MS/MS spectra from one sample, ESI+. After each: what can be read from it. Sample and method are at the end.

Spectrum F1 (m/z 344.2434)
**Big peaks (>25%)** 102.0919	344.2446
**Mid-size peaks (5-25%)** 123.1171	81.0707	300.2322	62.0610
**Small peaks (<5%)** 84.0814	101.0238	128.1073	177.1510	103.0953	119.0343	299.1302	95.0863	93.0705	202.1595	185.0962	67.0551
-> Ion C18H34NO5+, likely [M+H]+ of C18H33NO5; structure open. Elutes at 5.4 min.
Assigned peaks: 344.2446: C18H34NO5+ (precursor); 123.1171: C9H15+; 102.0919: C5H12NO+; 101.0238: C4H5O3+; 84.0814: C5H10N+; 81.0707: C6H9+; 62.0610: C2H8NO+

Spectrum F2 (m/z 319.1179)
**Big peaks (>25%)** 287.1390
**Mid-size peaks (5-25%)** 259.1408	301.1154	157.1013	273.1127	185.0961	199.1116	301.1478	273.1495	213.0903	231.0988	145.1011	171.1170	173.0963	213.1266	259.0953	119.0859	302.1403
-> Tentative composition C17H19O6+. Elutes at 5.2 min.

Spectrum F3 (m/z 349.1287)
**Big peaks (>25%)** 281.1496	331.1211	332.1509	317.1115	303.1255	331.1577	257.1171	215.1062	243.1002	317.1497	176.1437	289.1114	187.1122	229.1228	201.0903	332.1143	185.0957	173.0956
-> Ion C18H21O7+, likely [M+H]+ of C18H20O7; structure open. Elutes at 5.2 min.

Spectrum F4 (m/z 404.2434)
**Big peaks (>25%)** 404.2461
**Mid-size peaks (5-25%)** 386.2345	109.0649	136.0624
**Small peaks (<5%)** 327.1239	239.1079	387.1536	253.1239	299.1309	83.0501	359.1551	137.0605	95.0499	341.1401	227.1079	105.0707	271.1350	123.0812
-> Tentative composition C23H34NO5+. Elutes at 5.3 min.
Assigned peaks: 404.2461: C23H34NO5+ (precursor); 386.2345: C23H32NO4+; 271.1350: C17H19O3+; 227.1079: C15H15O2+; 137.0605: C8H9O2+; 109.0649: C7H9O+; 105.0707: C8H9+; 95.0499: C6H7O+; 83.0501: C5H7O+

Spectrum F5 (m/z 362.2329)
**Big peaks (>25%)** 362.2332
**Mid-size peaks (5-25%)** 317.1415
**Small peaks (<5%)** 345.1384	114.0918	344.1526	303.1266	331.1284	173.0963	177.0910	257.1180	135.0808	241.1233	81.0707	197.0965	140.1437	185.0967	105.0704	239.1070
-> Tentative composition C21H32NO4+. Elutes at 5.2 min.
Assigned peaks: 362.2332: C21H32NO4+ (precursor); 197.0965: C14H13O+; 185.0967: C13H13O+; 177.0910: C11H13O2+; 173.0963: C12H13O+; 140.1437: C9H18N+; 135.0808: C9H11O+; 114.0918: C6H12NO+; 105.0704: C8H9+; 81.0707: C6H9+

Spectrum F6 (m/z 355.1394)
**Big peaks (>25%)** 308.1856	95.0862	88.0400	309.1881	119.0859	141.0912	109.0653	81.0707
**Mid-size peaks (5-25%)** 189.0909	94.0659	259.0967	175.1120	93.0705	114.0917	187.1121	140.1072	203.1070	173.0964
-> Low-mass fragments fit 119.0859 C9H11+, 95.0862 C7H11+, 94.0659 C6H8N+, 93.0705 C7H9+, 88.0400 C3H6NO2+, 81.0707 C6H9+. Elutes at 5.2 min.

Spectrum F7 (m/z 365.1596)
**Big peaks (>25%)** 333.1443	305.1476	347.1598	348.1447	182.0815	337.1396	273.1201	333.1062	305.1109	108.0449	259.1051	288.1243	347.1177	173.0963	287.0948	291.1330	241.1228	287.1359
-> Ion formula C19H25O7+; adduct and structure open. This scan alone may not settle the call. Elutes at 5.2 min.

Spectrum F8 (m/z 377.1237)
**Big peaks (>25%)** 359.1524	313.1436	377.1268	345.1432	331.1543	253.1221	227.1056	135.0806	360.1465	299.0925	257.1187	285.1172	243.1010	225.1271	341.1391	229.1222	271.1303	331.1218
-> Ion C19H21O8+, likely [M+H]+ of C19H20O8; structure open. This scan alone may not settle the call. Elutes at 5.4 min.
Assigned peaks: 377.1268: C19H21O8+ (precursor); 299.0925: C17H15O5+; 257.1187: C16H17O3+; 253.1221: C17H17O2+; 229.1222: C15H17O2+; 225.1271: C16H17O+; 135.0806: C9H11O+

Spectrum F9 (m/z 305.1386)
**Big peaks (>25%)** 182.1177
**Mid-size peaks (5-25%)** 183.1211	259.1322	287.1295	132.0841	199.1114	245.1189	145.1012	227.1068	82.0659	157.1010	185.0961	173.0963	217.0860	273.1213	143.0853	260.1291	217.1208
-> Losses from the precursor: H2O to 287.1295, C2H4O2 to 245.1189, C5H8O4 to 173.0963, C6H10O5 to 143.0853. Low-mass fragments fit 157.1010 C12H13+, 145.1012 C11H13+, 143.0853 C11H11+, 82.0659 C5H8N+. Elutes at 5.5 min.

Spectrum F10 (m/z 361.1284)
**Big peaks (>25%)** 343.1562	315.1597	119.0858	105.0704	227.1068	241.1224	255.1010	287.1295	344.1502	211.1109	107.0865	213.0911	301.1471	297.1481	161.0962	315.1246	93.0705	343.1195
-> Ion formula C19H21O7+; adduct and structure open. Elutes at 5.5 min.
Assigned peaks: 343.1195: C19H19O6+; 315.1246: C18H19O5+; 287.1295: C17H19O4+; 241.1224: C16H17O2+; 227.1068: C15H15O2+; 213.0911: C14H13O2+; 161.0962: C11H13O+; 119.0858: C9H11+; 107.0865: C8H11+; 105.0704: C8H9+; 93.0705: C7H9+

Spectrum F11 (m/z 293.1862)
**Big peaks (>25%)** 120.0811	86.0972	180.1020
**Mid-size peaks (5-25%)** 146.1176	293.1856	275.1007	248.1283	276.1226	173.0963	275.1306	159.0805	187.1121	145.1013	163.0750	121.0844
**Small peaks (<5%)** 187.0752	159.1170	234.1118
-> [M+H]+ of C16H24N2O3; a weak lead is COC(=O)C(Cc1ccccc1)NC(=O)C(N)CC(C)C or something close to it. Class: Carboxylic acids and derivatives. Elutes at 5.3 min.
Possible structures for C16H24N2O3 [M+H]+ (probability): COC(=O)C(Cc1ccccc1)NC(=O)C(N)CC(C)C: 0.39; not listed: 0.61
Assigned peaks: 293.1856: C16H25N2O3+ (precursor); 248.1283: C14H18NO3+; 187.1121: C13H15O+; 180.1020: C10H14NO2+; 173.0963: C12H13O+; 159.1170: C12H15+; 159.0805: C11H11O+; 146.1176: C7H16NO2+; 145.1013: C11H13+; 120.0811: C8H10N+; 86.0972: C5H12N+

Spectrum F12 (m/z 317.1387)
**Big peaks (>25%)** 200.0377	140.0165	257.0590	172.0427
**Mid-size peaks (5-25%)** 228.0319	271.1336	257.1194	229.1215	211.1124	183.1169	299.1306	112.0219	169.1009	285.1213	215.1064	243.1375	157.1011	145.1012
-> Losses from the precursor: CH2O2 to 271.1336, C2H4O2 to 257.1194. Low-mass fragments fit 157.1011 C12H13+, 145.1012 C11H13+. Elutes at 5.4 min.

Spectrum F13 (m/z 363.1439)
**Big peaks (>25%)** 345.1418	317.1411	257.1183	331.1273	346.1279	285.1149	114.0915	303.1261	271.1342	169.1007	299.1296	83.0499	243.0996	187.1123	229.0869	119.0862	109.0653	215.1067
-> Ion C19H23O7+, likely [M+H]+ of C19H22O7; structure open. Elutes at 5.2 min.
Possible structures for C19H22O7 [M+H]+ (probability): Nagilactone C, CC(C)c1oc(=O)cc2c1C(O)C1OC(=O)C3(C)C(O)C4OC4C2(C)C13: 0.10; not listed: 0.90
Assigned peaks: 317.1411: C18H21O5+; 299.1296: C18H19O4+; 285.1149: C17H17O4+; 271.1342: C17H19O3+; 257.1183: C16H17O3+; 229.0869: C14H13O3+; 215.1067: C14H15O2+; 187.1123: C13H15O+; 119.0862: C9H11+; 109.0653: C7H9O+; 83.0499: C5H7O+

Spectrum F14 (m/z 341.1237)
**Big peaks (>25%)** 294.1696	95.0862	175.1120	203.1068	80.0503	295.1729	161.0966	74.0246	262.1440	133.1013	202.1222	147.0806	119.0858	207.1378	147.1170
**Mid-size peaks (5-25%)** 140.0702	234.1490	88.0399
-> Tentative composition C16H21O8+. This ion alone may not settle the call. Elutes at 5.2 min.
Assigned peaks: 207.1378: C13H19O2+; 203.1068: C13H15O2+; 175.1120: C12H15O+; 161.0966: C11H13O+; 147.1170: C11H15+; 147.0806: C10H11O+; 119.0858: C9H11+; 95.0862: C7H11+

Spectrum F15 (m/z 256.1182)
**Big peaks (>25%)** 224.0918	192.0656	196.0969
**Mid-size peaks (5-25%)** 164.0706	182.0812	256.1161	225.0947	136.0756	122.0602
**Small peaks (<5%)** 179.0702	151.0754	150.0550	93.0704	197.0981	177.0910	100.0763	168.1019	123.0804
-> Probably not a sample metabolite as such: calcium adduct ion, CaC9H23NO3Na+. Elutes at 5.3 min.

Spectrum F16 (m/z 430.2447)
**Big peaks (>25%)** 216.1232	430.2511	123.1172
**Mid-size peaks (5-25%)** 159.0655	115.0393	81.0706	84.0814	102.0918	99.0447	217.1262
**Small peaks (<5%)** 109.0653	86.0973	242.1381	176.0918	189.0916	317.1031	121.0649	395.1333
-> Likely COC(=O)CCC(=O)OCCN1C(C)(C)CC(OC(=O)CCC(=O)OC)CC1(C)C (C21H35NO8, [M+H]+). Elutes at 5.3 min.
Possible structures for C21H35NO8 [M+H]+ (probability): COC(=O)CCC(=O)OCCN1C(C)(C)CC(OC(=O)CCC(=O)OC)CC1(C)C: 0.75; not listed: 0.25
Assigned peaks: 216.1232: C10H18NO4+; 189.0916: C12H13O2+; 176.0918: C7H14NO4+; 159.0655: C7H11O4+ (*CCOC(=O)CCC(=O)OC); 123.1172: C9H15+; 115.0393: C5H7O3+ (*C(=O)CCC(=O)OC); 109.0653: C7H9O+; 102.0918: C5H12NO+; 99.0447: C5H7O2+; 86.0973: C5H12N+; 84.0814: C5H10N+ tetrahydropyridinium (piperidine type); 81.0706: C6H9+

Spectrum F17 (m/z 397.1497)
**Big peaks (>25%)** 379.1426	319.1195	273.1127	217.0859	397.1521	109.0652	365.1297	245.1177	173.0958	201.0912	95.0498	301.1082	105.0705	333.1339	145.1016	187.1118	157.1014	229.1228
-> Tentative composition C19H25O9+. Elutes at 5.5 min.
Possible structures for C19H24O9 [M+H]+ (probability): Hirsutolide, CC(=O)OCC1=C2C(=CC3(C)CCC(O)(O3)C(C)(O)CC2OC(C)=O)OC1=O: 0.13; CC1=CC2OC3C(OC(=O)CCC(=O)O)CC(C)(C34CO4)C2(CO)C(O)C1=O: 0.07; CC(=O)OC1C(=O)C(C)=CC2OC3C(O)C(OC(C)=O)C(C)(C34CO4)C21CO: 0.05; not listed: 0.75
Assigned peaks: 397.1521: C19H25O9+ (precursor); 333.1339: C18H21O6+; 319.1195: C17H19O6+; 301.1082: C17H17O5+; 273.1127: C16H17O4+; 245.1177: C15H17O3+; 229.1228: C15H17O2+; 217.0859: C13H13O3+; 201.0912: C13H13O2+; 187.1118: C13H15O+; 173.0958: C12H13O+; 157.1014: C12H13+; 145.1016: C11H13+; 109.0652: C7H9O+; 105.0705: C8H9+; 95.0498: C6H7O+

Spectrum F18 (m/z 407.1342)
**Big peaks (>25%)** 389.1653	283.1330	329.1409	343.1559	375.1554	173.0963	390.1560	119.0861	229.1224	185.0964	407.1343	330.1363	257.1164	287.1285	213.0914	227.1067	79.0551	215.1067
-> Ion C20H23O9+, likely [M+H]+ of C20H22O9; structure open. Elutes at 5.5 min.
Assigned peaks: 407.1343: C20H23O9+ (precursor); 329.1409: C19H21O5+; 287.1285: C17H19O4+; 283.1330: C18H19O3+; 229.1224: C15H17O2+; 227.1067: C15H15O2+; 215.1067: C14H15O2+; 213.0914: C14H13O2+; 185.0964: C13H13O+; 173.0963: C12H13O+; 119.0861: C9H11+; 79.0551: C6H7+

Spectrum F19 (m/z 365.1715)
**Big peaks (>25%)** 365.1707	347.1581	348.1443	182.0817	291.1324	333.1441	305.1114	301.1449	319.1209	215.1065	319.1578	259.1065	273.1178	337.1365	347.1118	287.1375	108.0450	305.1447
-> Tentative composition C18H25N2O6+. This spectrum alone may not be enough to confirm it. Elutes at 5.2 min.
Assigned peaks: 365.1707: C18H25N2O6+ (precursor); 348.1443: C18H22NO6+; 333.1441: C17H21N2O5+; 287.1375: C13H21NO6+•; 259.1065: C11H17NO6+•; 215.1065: C14H15O2+; 182.0817: C9H12NO3+; 108.0450: C6H6NO+

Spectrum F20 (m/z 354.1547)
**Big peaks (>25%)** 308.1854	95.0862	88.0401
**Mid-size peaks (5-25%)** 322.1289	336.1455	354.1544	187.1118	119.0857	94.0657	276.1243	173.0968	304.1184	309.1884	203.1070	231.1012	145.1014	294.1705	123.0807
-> Ion formula C17H24NO7+; adduct and structure open. Elutes at 5.2 min.
Assigned peaks: 354.1544: C17H24NO7+ (precursor); 336.1455: C17H22NO6+; 322.1289: C16H20NO6+; 304.1184: C16H18NO5+; 276.1243: C15H18NO4+; 231.1012: C14H15O3+; 203.1070: C13H15O2+; 187.1118: C13H15O+; 173.0968: C12H13O+; 145.1014: C11H13+; 119.0857: C9H11+; 95.0862: C7H11+; 94.0657: C6H8N+; 88.0401: C3H6NO2+

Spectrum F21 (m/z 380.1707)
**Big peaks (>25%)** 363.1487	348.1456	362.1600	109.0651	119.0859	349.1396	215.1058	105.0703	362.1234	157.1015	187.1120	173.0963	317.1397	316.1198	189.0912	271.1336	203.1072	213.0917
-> Ion formula C19H26NO7+; adduct and structure open. Elutes at 5.1 min.
Assigned peaks: 362.1600: C19H24NO6+; 348.1456: C18H22NO6+; 317.1397: C18H21O5+; 316.1198: C17H18NO5+; 271.1336: C17H19O3+; 213.0917: C14H13O2+; 203.1072: C13H15O2+; 189.0912: C12H13O2+; 187.1120: C13H15O+; 173.0963: C12H13O+; 157.1015: C12H13+; 119.0859: C9H11+; 109.0651: C7H9O+; 105.0703: C8H9+

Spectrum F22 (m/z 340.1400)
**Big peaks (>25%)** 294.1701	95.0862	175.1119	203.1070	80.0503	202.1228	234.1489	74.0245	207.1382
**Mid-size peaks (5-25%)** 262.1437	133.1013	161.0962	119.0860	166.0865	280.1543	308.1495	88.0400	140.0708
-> Ion formula C16H22NO7+; adduct and structure open. Elutes at 5.1 min.
Assigned peaks: 262.1437: C15H20NO3+; 234.1489: C14H20NO2+; 207.1382: C13H19O2+; 203.1070: C13H15O2+; 202.1228: C13H16NO+; 175.1119: C12H15O+; 166.0865: C9H12NO2+; 161.0962: C11H13O+; 140.0708: C7H10NO2+; 119.0860: C9H11+; 95.0862: C7H11+; 88.0400: C3H6NO2+; 80.0503: C5H6N+; 74.0245: C2H4NO2+

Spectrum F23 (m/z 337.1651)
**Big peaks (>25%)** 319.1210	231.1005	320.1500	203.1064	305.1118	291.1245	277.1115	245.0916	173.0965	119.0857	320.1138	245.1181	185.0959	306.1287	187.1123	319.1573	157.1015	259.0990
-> Ion C18H25O6+, likely [M+H]+ of C18H24O6; structure open. Elutes at 5.4 min.
Assigned peaks: 291.1245: C16H19O5+; 259.0990: C15H15O4+; 245.1181: C15H17O3+; 203.1064: C13H15O2+; 187.1123: C13H15O+; 185.0959: C13H13O+; 173.0965: C12H13O+; 157.1015: C12H13+; 119.0857: C9H11+

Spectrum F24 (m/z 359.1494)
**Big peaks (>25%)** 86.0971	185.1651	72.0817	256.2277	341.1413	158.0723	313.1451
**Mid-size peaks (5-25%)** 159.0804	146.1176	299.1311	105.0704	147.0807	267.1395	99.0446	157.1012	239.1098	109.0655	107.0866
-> Losses from the precursor: CH2O2 to 313.1451. Low-mass fragments fit 157.1012 C12H13+, 109.0655 C7H9O+, 107.0866 C8H11+, 105.0704 C8H9+, 99.0446 C5H7O2+, 86.0971 C5H12N+, 72.0817 C4H10N+. Possible markers: 86.0971 (leucine or isoleucine immonium). Elutes at 5.5 min.

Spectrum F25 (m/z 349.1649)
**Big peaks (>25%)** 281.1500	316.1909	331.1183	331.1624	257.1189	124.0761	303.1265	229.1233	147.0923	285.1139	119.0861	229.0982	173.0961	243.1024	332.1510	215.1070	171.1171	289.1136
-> Ion C19H25O6+, likely [M+H]+ of C19H24O6; structure open. Elutes at 5.1 min.
Assigned peaks: 285.1139: C17H17O4+; 257.1189: C16H17O3+; 243.1024: C15H15O3+; 229.1233: C15H17O2+; 215.1070: C14H15O2+; 173.0961: C12H13O+; 171.1171: C13H15+; 119.0861: C9H11+

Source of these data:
Listed for the study as a whole: Synechococcus, environmental samples
Instrument: Q Exactive
Method: Pos mode, MS2
Material: marine DOM
Dataset: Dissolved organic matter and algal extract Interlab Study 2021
